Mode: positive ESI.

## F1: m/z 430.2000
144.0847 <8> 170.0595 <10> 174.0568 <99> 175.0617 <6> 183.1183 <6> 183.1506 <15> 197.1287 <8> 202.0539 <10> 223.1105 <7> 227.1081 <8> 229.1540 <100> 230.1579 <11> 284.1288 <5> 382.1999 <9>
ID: Likely formula C19H31N3O6S ([M+H]+, ion C19H32N3O6S+). Class: Carboxylic acids and derivatives. Retention 6.3 min.
Fragment ions: m/z 284.1288 C14H22NO3S+ (loss of C5H10N2O3); m/z 229.1540 C11H21N2O3+; m/z 227.1081 C12H19O2S+; m/z 183.1183 C11H19S+; m/z 174.0568 C7H12NO2S+; m/z 170.0595 C11H8NO+

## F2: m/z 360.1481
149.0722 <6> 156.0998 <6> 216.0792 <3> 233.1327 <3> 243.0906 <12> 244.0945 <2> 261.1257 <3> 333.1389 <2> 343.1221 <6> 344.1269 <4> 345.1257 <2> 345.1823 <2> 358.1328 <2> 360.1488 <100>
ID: Ion formula C25H18N3+; adduct and structure open. A better scan would help confirm this. Retention 5.9 min.

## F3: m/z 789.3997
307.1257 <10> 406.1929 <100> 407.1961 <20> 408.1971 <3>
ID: Ion formula probably C36H58N6NaO12+. Retention 6.4 min.

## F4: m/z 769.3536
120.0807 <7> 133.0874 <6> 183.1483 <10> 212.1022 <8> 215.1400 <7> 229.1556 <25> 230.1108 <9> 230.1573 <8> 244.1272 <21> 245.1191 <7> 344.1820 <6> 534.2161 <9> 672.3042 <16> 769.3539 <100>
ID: Low-mass fragments fit 120.0807 C8H10N+. Retention 6.0 min.

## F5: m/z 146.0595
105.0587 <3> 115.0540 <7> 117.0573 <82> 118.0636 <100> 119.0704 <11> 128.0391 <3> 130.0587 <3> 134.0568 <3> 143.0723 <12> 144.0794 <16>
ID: Ion formula probably C9H8NO+. A better scan would help confirm this. Retention 5.7 min.
Fragment ions: m/z 118.0636 C8H8N+ (loss of CO); m/z 117.0573 C8H7N+•

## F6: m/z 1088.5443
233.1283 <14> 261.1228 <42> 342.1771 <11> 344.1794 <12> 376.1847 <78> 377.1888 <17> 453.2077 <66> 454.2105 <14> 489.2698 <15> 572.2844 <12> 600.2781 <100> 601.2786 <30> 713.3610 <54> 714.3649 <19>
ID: Ion formula probably C53H74N11O14+. Retention 5.7 min.
Fragment ions: m/z 344.1794 C15H26N3O6+; m/z 342.1771 C15H20N9O+; m/z 261.1228 C14H17N2O3+; m/z 233.1283 C13H17N2O2+

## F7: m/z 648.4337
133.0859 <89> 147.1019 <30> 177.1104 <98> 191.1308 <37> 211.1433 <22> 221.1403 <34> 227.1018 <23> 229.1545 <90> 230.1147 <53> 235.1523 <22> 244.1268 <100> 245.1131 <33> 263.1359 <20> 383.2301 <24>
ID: Low-mass fragments fit 133.0859 C6H13O3+. Retention 6.3 min.

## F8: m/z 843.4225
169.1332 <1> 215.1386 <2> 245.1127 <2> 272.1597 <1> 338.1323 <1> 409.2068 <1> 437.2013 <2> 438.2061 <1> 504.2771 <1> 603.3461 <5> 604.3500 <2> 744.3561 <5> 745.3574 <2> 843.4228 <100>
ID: Ion formula probably C38H60N8NaO12+. This ion alone may not settle the call. Retention 5.5 min.
Fragment ions: m/z 843.4228 precursor; m/z 169.1332 C9H17N2O+

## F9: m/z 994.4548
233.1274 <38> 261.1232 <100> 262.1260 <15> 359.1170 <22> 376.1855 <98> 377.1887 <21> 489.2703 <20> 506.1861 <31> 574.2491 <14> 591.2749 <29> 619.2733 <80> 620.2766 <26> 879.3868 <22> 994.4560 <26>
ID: Ion formula probably C47H64N9O15+. Retention 6.2 min.
Fragment ions: m/z 994.4560 precursor; m/z 261.1232 C14H17N2O3+; m/z 233.1274 C13H17N2O2+

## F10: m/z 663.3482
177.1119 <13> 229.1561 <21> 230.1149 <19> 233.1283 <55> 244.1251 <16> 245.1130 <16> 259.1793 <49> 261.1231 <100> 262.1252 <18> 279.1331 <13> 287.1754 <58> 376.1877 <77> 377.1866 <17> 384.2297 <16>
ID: Not annotated. Retention 6.0 min.

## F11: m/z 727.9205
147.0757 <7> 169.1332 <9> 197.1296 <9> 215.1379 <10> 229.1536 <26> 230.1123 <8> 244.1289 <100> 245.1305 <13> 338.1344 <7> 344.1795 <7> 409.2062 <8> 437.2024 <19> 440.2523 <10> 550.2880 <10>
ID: Low-mass fragments fit 169.1332 C9H17N2O+, 147.0757 C5H11N2O3+. Retention 6.0 min.

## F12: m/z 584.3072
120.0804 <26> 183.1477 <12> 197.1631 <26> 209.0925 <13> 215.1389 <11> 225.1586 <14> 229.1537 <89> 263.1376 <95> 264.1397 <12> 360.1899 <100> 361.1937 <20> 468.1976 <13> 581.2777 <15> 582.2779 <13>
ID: Ion formula probably C30H42N5O7+. Retention 5.9 min.
Fragment ions: m/z 360.1899 C19H26N3O4+; m/z 263.1376 C14H19N2O3+; m/z 229.1537 C11H21N2O3+; m/z 225.1586 C12H21N2O2+; m/z 215.1389 C10H19N2O3+; m/z 197.1631 C11H21N2O+; m/z 183.1477 C10H19N2O+; m/z 120.0804 C8H10N+

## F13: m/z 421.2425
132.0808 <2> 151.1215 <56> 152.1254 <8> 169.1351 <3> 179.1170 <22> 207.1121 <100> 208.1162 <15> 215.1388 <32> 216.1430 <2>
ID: Likely formula C21H32N4O5 ([M+H]+, ion C21H33N4O5+). Class: Carboxylic acids and derivatives. Retention 6.3 min.
Fragment ions: m/z 215.1388 C10H19N2O3+; m/z 207.1121 C11H15N2O2+; m/z 179.1170 C10H15N2O+; m/z 151.1215 C9H15N2+

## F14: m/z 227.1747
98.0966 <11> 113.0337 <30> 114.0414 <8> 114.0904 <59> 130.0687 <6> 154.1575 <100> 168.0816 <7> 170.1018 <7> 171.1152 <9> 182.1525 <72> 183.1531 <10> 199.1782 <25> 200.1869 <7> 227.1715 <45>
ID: Ion formula probably C12H23N2O2+. The call may need more than this one scan. Retention 5.7 min.
Fragment ions: m/z 182.1525 C11H20NO+ (loss of CH3NO); m/z 154.1575 C10H20N+ (loss of C2H3NO2); m/z 114.0904 C6H12NO+ (loss of C6H11NO); m/z 113.0337 C4H5N2O2+ (loss of C8H18); m/z 98.0966 C6H12N+ (loss of C6H11NO2)

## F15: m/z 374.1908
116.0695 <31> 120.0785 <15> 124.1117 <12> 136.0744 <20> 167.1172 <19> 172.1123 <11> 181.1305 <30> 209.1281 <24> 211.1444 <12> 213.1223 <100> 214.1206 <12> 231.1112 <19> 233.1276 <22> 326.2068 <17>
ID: Low-mass fragments fit 167.1172 C9H15N2O+, 124.1117 C8H14N+, 116.0695 C5H10NO2+. Retention 6.0 min.

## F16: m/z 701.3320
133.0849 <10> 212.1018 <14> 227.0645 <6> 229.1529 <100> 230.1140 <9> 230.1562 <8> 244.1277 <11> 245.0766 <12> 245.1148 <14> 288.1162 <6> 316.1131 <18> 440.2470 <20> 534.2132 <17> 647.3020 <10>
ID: Ranked ion formulas (unconfirmed): C37H48F3N4O4S+ (100% of fragment height). Retention 6.3 min.

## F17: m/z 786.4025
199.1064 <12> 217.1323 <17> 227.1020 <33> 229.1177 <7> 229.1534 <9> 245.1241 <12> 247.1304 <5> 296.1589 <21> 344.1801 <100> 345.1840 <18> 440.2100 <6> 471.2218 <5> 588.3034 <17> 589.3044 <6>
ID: Likely formula C38H55N7O11 ([M+H]+, ion C38H56N7O11+). Retention 6.0 min.
Fragment ions: m/z 588.3034 C34H42N3O6+ (loss of C4H14N4O5); m/z 245.1241 C9H17N4O4+; m/z 229.1534 C11H21N2O3+; m/z 217.1323 C13H17N2O+; m/z 199.1064 C9H15N2O3+

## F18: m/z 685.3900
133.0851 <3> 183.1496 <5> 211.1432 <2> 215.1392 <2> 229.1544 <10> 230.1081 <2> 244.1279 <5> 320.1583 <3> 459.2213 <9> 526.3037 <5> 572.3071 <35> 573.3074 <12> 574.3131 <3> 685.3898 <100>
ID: Likely formula C33H54N6O8 ([M+Na]+, ion C33H54N6NaO8+). Class: Polypeptides. This ion alone may not settle the call. Retention 6.1 min.
Fragment ions: m/z 685.3898 precursor; m/z 459.2213 C23H31N4O6+; m/z 320.1583 C16H22N3O4+; m/z 244.1279 C10H18N3O4+; m/z 215.1392 C13H20NaO+; m/z 211.1432 C11H19N2O2+

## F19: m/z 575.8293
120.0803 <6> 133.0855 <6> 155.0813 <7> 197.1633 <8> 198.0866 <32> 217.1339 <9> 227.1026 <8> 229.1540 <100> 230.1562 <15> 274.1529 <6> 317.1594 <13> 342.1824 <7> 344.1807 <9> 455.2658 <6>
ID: Low-mass fragments fit 133.0855 C6H13O3+, 120.0803 C8H10N+. Retention 5.8 min.

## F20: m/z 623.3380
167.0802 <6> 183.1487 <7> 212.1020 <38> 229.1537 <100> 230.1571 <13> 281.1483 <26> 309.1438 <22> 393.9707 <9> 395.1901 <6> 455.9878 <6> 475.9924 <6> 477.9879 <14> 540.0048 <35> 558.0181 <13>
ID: Ion formula probably C29H47N6O9+. Retention 5.9 min.
Fragment ions: m/z 395.1901 C18H27N4O6+; m/z 229.1537 C11H21N2O3+; m/z 212.1020 C9H14N3O3+; m/z 183.1487 C10H19N2O+; m/z 167.0802 C8H11N2O2+

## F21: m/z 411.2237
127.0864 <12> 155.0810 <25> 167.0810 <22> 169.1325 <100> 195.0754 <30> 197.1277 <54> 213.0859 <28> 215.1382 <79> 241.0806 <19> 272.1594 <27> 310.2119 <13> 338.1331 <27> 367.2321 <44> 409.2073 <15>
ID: Neutral losses: CO2 to 367.2321. Low-mass fragments fit 155.0810 C7H11N2O2+, 127.0864 C6H11N2O+. Retention 5.5 min.

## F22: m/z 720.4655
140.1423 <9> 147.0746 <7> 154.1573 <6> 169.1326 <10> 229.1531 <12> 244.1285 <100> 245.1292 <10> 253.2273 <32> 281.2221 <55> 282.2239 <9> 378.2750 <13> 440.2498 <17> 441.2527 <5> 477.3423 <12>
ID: Low-mass fragments fit 169.1326 C9H17N2O+, 140.1423 C9H18N+. Retention 6.3 min.

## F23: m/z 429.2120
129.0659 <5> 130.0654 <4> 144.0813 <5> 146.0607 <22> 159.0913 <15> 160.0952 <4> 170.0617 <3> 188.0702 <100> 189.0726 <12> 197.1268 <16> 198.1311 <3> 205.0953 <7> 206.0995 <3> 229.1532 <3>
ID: Likely formula C22H28N4O5 ([M+H]+, ion C22H29N4O5+). Retention 6.0 min.
Fragment ions: m/z 205.0953 C11H13N2O2+; m/z 197.1268 C10H17N2O2+; m/z 188.0702 C11H10NO2+; m/z 159.0913 C10H11N2+; m/z 130.0654 C9H8N+; m/z 129.0659 C5H9N2O2+

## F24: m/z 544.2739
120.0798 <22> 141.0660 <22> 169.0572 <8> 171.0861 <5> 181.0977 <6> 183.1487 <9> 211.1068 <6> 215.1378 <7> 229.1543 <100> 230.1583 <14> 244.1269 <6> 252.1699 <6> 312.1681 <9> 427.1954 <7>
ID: Likely formula C27H37N5O7 ([M+H]+, ion C27H38N5O7+). Retention 6.0 min.
Fragment ions: m/z 427.1954 C22H27N4O5+ (loss of C5H11NO2); m/z 312.1681 C18H22N3O2+; m/z 252.1699 C13H22N3O2+; m/z 244.1269 C10H18N3O4+; m/z 229.1543 C11H21N2O3+; m/z 215.1378 C10H19N2O3+; m/z 211.1068 C10H15N2O3+; m/z 183.1487 C10H19N2O+; m/z 171.0861 C6H11N4O2+; m/z 141.0660 C6H9N2O2+; m/z 120.0798 C8H10N+

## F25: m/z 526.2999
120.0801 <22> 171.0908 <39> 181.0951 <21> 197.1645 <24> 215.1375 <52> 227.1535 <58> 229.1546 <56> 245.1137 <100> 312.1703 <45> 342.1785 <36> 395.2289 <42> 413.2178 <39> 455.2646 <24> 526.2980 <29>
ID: Low-mass fragments fit 171.0908 C11H11N2+, 120.0801 C8H10N+. Retention 5.6 min.

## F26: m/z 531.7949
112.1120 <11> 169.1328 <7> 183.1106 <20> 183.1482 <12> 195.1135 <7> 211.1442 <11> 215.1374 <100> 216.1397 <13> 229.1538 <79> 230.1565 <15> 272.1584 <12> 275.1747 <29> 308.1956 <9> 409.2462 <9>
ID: Low-mass fragments fit 169.1328 C9H17N2O+, 112.1120 C7H14N+. Retention 5.6 min.

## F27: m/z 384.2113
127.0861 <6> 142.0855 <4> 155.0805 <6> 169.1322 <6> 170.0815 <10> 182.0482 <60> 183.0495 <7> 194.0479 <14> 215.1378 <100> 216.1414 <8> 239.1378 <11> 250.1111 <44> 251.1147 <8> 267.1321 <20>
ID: Ion formula probably C18H30N3O6+. A better scan would help confirm this. Retention 6.4 min.
Fragment ions: m/z 267.1321 C13H19N2O4+ (loss of C5H11NO2); m/z 239.1378 C12H19N2O3+ (loss of C6H11NO3); m/z 215.1378 C10H19N2O3+ (loss of C8H11NO3); m/z 169.1322 C9H17N2O+; m/z 155.0805 C7H11N2O2+; m/z 142.0855 C7H12NO2+; m/z 127.0861 C6H11N2O+

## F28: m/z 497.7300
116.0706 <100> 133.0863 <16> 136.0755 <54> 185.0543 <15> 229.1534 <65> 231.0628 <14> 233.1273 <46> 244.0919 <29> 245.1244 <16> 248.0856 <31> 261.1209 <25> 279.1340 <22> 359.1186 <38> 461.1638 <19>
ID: Low-mass fragments fit 136.0755 C8H10NO+, 116.0706 C5H10NO2+. Retention 6.2 min.

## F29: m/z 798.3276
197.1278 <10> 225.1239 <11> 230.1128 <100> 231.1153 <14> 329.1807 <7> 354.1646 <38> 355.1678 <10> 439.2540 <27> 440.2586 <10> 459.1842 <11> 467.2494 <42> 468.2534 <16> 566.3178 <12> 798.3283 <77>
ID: Likely formula C35H49N7O13 ([M+Na]+, ion C35H49N7NaO13+). This ion alone may not settle the call. Retention 5.8 min.
Fragment ions: m/z 798.3283 precursor; m/z 225.1239 C14H18NaO+; m/z 197.1278 C10H17N2O2+

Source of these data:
Source: Cutibacterium acnes
MS platform: maXis
Preparation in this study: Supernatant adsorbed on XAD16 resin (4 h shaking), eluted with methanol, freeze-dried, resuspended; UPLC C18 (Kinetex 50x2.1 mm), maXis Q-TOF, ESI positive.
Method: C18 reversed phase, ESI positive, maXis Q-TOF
Strain: KPA171202
Medium: BHI liquid medium
Setting: anaerobic culture
Treatment: monoculture
Material: culture supernatant XAD16 extract
Project: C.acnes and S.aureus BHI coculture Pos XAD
